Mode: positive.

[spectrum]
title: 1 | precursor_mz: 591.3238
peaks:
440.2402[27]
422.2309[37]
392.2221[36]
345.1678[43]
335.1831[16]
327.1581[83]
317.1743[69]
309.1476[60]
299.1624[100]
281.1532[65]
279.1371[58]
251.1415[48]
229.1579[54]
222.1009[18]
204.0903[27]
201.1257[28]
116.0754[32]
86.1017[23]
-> Ion C26H47N4O11+, likely [M+H]+ of C26H46N4O11; structure open. Retention time: 3.5 min.
Assigned peaks: 440.2402 C21H34N3O7+ (loss of C5H13NO4); 345.1678 C15H25N2O7+; 335.1831 C14H27N2O7+; 327.1581 C15H23N2O6+; 299.1624 C14H23N2O5+; 251.1415 C13H19N2O3+; 229.1579 C11H21N2O3+; 201.1257 C9H17N2O3+

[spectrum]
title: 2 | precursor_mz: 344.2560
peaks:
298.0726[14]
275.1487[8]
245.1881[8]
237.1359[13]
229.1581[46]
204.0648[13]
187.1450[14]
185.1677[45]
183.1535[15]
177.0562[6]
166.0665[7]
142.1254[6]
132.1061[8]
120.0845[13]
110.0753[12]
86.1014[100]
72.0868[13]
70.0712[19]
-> Ion C17H34N3O4+, likely [M+H]+ of C17H33N3O4; structure open. Much of the strong signal is not assigned to this ion. Retention time: 3.4 min.

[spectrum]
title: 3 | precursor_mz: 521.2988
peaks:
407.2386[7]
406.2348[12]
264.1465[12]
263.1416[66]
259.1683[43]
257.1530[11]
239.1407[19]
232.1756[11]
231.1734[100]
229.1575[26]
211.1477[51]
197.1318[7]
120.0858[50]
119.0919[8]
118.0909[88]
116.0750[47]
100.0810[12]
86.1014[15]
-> Best ion formula, uncertain: C26H41N4O7+. Retention time: 3.7 min.
Assigned peaks: 407.2386 C25H31N2O3+ (loss of CH10N2O4); 406.2348 C21H32N3O5+ (loss of C5H9NO2); 263.1416 C14H19N2O3+; 259.1683 C12H23N2O4+; 239.1407 C12H19N2O3+; 231.1734 C11H23N2O3+; 229.1575 C11H21N2O3+; 211.1477 C16H19+; 197.1318 C15H17+

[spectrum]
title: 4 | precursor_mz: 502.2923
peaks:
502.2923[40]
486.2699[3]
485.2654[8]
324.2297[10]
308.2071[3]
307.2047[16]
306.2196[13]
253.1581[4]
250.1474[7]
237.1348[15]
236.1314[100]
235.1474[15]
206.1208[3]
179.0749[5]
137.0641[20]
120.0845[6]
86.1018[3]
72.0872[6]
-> Best ion formula, uncertain: C27H40N3O6+. Retention time: 3.5 min.
Assigned peaks: 502.2923 C27H40N3O6+ precursor; 485.2654 C27H37N2O6+ (loss of NH3); 324.2297 C17H30N3O3+ (loss of C10H10O3); 306.2196 C17H28N3O2+ (loss of C10H12O4); 236.1314 C13H18NO3+
Candidates for C27H39N3O6 [M+H]+, with the chance of each: COc1cc(CCC(=O)NCCCN(CCCCN)C(=O)CCc2ccc(O)c(OC)c2)ccc1O (in silico), p=9%; COc1cc(CCC(=O)NCCCCNCCCNC(=O)CCc2ccc(O)c(OC)c2)ccc1O (in silico), p=4%; not listed, p=87%

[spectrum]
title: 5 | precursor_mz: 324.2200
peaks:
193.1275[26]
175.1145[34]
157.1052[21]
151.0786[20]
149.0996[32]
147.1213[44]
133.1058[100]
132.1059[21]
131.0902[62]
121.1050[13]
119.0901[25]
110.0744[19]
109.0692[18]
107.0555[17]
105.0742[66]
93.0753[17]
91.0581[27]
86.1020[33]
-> Best ion formula, uncertain: C18H30NO4+. Much of the strong signal is not assigned to this ion. Retention time: 3.9 min.

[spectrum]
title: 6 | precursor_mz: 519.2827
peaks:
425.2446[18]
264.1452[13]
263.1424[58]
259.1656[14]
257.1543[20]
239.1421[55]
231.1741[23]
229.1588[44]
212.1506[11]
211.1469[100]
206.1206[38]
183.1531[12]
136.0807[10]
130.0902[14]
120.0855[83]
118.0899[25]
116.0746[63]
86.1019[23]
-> Ion C26H39N4O7+, likely [M+H]+ of C26H38N4O7; structure open. Likely class: Carboxylic acids and derivatives. Retention time: 3.6 min.
Assigned peaks: 259.1656 C12H23N2O4+; 257.1543 C17H21O2+; 239.1421 C12H19N2O3+; 211.1469 C11H19N2O2+; 206.1206 C12H16NO2+

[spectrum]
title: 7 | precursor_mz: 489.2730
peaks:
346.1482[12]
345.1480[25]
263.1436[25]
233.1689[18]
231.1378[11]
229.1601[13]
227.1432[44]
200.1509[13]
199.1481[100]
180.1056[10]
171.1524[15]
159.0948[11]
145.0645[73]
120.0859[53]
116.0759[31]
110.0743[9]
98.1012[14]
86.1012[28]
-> Best ion formula, uncertain: C25H37N4O6+. Retention time: 3.6 min.
Assigned peaks: 346.1482 C22H20NO3+ (loss of C3H17N3O3); 263.1436 C19H19O+; 229.1601 C16H21O+; 227.1432 C16H19O+; 199.1481 C15H19+

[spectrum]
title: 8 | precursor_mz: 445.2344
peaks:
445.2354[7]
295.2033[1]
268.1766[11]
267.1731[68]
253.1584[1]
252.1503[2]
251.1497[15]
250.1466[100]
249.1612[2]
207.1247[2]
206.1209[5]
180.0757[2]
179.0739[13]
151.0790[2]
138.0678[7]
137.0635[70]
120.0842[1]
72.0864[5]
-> Tentatively JBIR-94, COc1cc(CCC(=O)NCCCCNC(=O)CCc2ccc(O)c(OC)c2)ccc1O (C24H32N2O6, [M+H]+). Likely class: Phenols. Retention time: 4.0 min.
Assigned peaks: 445.2354 C24H33N2O6+ precursor; 267.1731 C14H23N2O3+ (loss of C10H10O3); 250.1466 C14H20NO3+ (loss of C10H13NO3)
Candidates for C24H32N2O6 [M+H]+, with the chance of each: JBIR-94, COc1cc(CCC(=O)NCCCCNC(=O)CCc2ccc(O)c(OC)c2)ccc1O, p=67%; not listed, p=33%

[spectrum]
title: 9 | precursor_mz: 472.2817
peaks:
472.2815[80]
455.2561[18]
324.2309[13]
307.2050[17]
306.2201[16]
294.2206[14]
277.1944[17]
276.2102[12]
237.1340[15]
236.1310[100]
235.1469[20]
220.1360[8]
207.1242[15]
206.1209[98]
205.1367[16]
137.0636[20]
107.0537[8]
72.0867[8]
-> Best ion formula, uncertain: C26H38N3O5+. Retention time: 3.4 min.
Assigned peaks: 472.2815 C26H38N3O5+ precursor; 455.2561 C26H35N2O5+ (loss of NH3); 324.2309 C17H30N3O3+ (loss of C9H8O2); 306.2201 C17H28N3O2+ (loss of C9H10O3); 294.2206 C16H28N3O2+ (loss of C10H10O3); 236.1310 C13H18NO3+; 235.1469 C13H19N2O2+; 220.1360 C13H18NO2+; 205.1367 C12H17N2O+
Candidates for C26H37N3O5 [M+H]+, with the chance of each: COc1cc(CCC(=O)NCCCN(CCCCN)C(=O)CCc2ccc(O)cc2)ccc1O (in silico), p=7%; COc1cc(CCC(=O)NCCCCNCCCNC(=O)CCc2ccc(O)cc2)ccc1O (in silico), p=3%; not listed, p=90%

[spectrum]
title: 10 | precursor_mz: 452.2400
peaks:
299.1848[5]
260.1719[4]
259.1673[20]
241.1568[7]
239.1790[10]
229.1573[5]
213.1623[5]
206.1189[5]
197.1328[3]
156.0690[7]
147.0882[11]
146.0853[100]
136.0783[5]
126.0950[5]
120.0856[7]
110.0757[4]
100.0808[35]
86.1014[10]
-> Ion C22H34N3O7+, likely [M+H]+ of C22H33N3O7; structure open. Likely class: Carboxylic acids and derivatives. Retention time: 3.6 min.
Assigned peaks: 259.1673 C12H23N2O4+ (loss of C10H11NO3); 241.1568 C12H21N2O3+; 229.1573 C11H21N2O3+; 213.1623 C11H21N2O2+; 206.1189 C12H16NO2+

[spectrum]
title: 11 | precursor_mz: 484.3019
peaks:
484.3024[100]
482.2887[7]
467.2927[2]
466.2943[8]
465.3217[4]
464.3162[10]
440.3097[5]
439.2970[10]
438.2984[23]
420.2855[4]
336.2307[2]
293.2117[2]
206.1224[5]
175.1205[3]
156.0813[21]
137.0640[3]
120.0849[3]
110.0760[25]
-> Precursor loses H2O to 466.2943, CO2 to 440.3097, CH2O2 to 438.2984, CH2O2 + H2O to 420.2855. No confident formula. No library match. Retention time: 4.0 min.

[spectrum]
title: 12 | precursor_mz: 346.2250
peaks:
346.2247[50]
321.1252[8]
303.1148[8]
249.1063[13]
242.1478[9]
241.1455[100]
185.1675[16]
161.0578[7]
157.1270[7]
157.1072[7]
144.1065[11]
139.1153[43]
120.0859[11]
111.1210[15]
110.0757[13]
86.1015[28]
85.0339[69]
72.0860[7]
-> Best ion formula, uncertain: C17H32NO6+. Much of the strong signal is not assigned to this ion. Retention time: 3.6 min.

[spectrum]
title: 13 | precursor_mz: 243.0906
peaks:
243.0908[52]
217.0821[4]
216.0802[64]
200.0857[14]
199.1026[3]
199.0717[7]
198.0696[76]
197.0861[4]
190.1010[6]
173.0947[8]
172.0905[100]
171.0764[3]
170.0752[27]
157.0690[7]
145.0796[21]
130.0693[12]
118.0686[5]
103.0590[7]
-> [M+H]+ of C12H10N4O2, probably lumichrome, Cc1cc2nc3[nH]c(=O)[nH]c(=O)c3nc2cc1C. Much of the strong signal is not assigned to this ion. Retention time: 3.8 min.

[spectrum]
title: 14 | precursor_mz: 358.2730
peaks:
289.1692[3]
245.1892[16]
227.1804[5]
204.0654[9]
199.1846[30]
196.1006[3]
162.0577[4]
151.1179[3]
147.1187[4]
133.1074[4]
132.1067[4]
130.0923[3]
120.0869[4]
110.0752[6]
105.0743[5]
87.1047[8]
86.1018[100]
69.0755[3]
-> Best ion formula, uncertain: C18H36N3O4+. Much of the strong signal is not assigned to this ion. Retention time: 3.7 min.

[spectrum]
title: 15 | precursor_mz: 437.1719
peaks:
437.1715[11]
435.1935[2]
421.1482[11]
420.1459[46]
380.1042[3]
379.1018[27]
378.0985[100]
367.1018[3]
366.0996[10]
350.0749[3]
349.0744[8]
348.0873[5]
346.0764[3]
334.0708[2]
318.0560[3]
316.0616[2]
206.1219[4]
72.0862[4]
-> Precursor loses NH3 to 420.1459, C3H9N to 378.0985. Tentative formulas, best first: C16H29N4O8S+, score 0.23. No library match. Retention time: 4.0 min.

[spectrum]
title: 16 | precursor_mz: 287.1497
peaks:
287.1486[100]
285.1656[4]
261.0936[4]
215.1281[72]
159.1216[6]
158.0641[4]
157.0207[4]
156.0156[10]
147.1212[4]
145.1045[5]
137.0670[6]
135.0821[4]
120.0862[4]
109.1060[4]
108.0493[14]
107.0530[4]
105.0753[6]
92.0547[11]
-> Ion C12H24NaO6+, likely [M+Na]+ of C12H24O6; structure open. Likely class: Carboxylic acids and derivatives. This scan alone may not settle the call. Retention time: 3.5 min.
Assigned peaks: 287.1486 C12H24NaO6+ precursor; 135.0821 C9H11O+ (loss of C3H13NaO5)
Candidates for C12H24O6 [M+Na]+, with the chance of each: 3-[2-[2-(2-propoxyethoxy)ethoxy]ethoxy]propanoic acid, CCCOCCOCCOCCOCCC(=O)O, p=39%; not listed, p=61%

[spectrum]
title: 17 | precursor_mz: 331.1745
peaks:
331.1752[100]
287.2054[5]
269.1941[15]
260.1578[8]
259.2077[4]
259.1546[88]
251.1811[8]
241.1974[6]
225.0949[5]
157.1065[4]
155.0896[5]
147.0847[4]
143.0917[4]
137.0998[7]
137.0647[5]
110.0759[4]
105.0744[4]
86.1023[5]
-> Tentative formulas, best first: C20H27O2S+, score 0.57. Under C20H27O2S+: peaks explained: 269.1941 C19H25O+, 259.2077 C18H27O+, 259.1546 C17H23S+, 251.1811 C19H23+, 241.1974 C18H25+, 225.0949 C12H17O2S+, 157.1065 C9H17S+, 155.0896 C9H15S+, 147.0847 C7H15OS+, 137.0647 C5H13O2S+, 105.0744 C5H13S+. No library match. Retention time: 3.8 min.

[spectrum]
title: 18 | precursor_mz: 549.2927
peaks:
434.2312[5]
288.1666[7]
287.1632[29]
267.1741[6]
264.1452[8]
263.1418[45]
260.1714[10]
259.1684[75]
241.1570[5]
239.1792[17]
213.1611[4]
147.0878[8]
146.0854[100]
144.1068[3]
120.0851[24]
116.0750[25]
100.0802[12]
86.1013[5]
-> Best ion formula, uncertain: C27H41N4O8+. Retention time: 3.8 min.
Assigned peaks: 434.2312 C22H32N3O6+ (loss of C5H9NO2); 287.1632 C13H23N2O5+; 263.1418 C14H19N2O3+; 241.1570 C12H21N2O3+; 239.1792 C18H23+; 213.1611 C11H21N2O2+

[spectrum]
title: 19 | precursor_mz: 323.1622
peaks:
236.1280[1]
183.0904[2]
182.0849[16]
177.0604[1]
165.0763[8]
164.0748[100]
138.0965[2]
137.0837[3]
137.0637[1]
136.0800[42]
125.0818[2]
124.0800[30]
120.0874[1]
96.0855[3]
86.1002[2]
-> Ion formula C16H23N2O5+; adduct and structure open. This scan alone may not settle the call. Much of the strong signal is not assigned to this ion. Retention time: 3.5 min.

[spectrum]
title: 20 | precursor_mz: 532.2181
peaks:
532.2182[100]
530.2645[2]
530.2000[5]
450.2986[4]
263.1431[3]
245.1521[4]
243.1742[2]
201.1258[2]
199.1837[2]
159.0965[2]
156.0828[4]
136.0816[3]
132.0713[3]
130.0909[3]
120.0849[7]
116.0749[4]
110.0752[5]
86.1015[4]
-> No confident formula. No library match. Retention time: 3.9 min.

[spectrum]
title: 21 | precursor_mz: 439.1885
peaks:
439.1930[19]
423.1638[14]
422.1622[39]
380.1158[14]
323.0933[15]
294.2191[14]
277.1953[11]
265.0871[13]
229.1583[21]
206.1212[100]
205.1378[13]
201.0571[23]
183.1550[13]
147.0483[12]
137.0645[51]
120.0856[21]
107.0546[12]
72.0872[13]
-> Best ion formula, uncertain: C24H27N2O6+. This scan alone may not settle the call. Much of the strong signal is not assigned to this ion. Retention time: 3.7 min.

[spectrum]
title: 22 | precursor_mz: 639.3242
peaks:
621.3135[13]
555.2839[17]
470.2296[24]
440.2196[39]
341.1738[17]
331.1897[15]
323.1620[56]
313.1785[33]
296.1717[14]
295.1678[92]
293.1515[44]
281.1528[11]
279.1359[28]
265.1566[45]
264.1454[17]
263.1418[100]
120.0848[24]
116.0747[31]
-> Best ion formula, uncertain: C30H47N4O11+. Retention time: 3.5 min.
Assigned peaks: 621.3135 C30H45N4O10+ (loss of H2O); 323.1620 C16H23N2O5+; 313.1785 C15H25N2O5+; 295.1678 C15H23N2O4+; 293.1515 C15H21N2O4+; 279.1359 C14H19N2O4+; 265.1566 C14H21N2O3+; 263.1418 C14H19N2O3+
Candidates for C30H46N4O11 [M+H]+, with the chance of each: CC(C)CC(NC(=O)C(NCC(=O)C(O)C(O)C(O)CO)C(C)O)C(=O)NC(Cc1ccccc1)C(=O)N1CCCC1C(=O)O (in silico), p=14%; not listed, p=86%

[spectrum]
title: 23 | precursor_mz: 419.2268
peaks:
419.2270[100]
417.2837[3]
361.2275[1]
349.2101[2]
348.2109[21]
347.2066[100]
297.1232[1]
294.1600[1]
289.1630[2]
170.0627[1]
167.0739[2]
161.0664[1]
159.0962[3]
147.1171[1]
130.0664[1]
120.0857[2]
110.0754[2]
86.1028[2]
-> Ion C18H36NaO9+, likely [M+Na]+ of C18H36O9; structure open. Likely class: Carboxylic acids and derivatives. Retention time: 4.0 min.
Candidates for C18H36O9 [M+Na]+, with the chance of each: CCCOCCOCCOCCOCCOCCOCCOCCC(=O)O, p=6%; O=C(O)CCOCCCOCCCOCCCOCCCOCC(O)CO (in silico), p=4%; CC(C)OCCOCCOCCOCCOCCOCCOCCC(=O)O, p=4%; COCCOCCOCCOCCOCCCOCCCOCCC(=O)O (in silico), p=3%; not listed, p=83%

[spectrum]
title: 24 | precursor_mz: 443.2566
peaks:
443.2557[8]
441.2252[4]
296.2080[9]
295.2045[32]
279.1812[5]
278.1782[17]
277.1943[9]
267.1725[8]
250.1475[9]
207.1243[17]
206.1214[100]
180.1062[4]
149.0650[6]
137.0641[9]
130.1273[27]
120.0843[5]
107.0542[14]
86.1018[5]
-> Best ion formula, uncertain: C25H35N2O5+. This scan alone may not settle the call. Much of the strong signal is not assigned to this ion. Retention time: 3.9 min.

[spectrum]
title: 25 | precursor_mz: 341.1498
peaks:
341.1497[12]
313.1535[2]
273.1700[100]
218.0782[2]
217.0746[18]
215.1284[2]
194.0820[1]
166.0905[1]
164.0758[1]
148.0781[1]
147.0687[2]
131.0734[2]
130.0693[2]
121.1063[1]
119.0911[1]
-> Ion formula C17H22N2NaO4+; adduct and structure open. This ion alone may not settle the call. Much of the strong signal is not assigned to this ion. Retention time: 4.0 min.

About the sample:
Organism or sample type: Mus musculus
Mass spectrometer: impact
Study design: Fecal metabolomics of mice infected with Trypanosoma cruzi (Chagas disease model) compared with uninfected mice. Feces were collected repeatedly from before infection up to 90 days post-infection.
This injection: health: healthy; extract: 50% methanol; time: day 7 post-infection; treatment: uninfected control; method: LC-MS C18 positive ESI, maXis Impact; latitude and longitude as deposited: 32.84 N, 117.26 W; infection phase: post; material: feces
Tags: Chagas, fecal, Trypanosoma cruzi
Accession: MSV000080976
